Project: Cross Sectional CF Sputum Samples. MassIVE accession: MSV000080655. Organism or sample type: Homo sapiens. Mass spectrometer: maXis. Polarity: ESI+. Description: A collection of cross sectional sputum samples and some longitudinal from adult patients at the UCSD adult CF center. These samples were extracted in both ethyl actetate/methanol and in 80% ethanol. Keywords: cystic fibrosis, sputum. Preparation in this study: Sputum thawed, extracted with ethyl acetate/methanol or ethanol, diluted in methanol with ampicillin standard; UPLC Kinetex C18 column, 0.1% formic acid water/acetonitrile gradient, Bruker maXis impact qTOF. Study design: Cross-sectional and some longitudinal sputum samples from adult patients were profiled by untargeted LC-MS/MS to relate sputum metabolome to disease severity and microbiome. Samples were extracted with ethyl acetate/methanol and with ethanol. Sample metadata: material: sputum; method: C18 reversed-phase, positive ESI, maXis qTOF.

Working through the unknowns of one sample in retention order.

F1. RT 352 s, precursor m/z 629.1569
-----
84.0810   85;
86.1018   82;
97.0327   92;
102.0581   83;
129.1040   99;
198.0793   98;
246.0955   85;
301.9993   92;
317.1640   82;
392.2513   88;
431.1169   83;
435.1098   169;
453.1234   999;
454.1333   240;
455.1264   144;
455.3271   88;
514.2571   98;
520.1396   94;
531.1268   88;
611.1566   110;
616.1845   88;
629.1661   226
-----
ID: Mass differences fit C6H8O6 to 453.1234. Small ions: 84.0810 C5H10N+.

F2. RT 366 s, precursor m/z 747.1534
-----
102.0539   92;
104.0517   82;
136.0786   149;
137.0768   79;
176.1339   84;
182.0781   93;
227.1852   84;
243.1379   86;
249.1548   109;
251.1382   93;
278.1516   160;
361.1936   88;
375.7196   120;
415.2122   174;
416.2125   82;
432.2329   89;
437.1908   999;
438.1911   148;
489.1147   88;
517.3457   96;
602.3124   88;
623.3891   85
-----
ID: Small ions: 102.0539 C4H8NO2+.

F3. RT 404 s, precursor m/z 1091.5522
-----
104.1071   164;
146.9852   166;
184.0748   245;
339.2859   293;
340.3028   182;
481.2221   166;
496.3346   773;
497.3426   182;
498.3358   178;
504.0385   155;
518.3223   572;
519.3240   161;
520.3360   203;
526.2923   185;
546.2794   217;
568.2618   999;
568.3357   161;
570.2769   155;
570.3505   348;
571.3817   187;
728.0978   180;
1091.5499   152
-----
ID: Small ions: 104.1071 C5H14NO+.
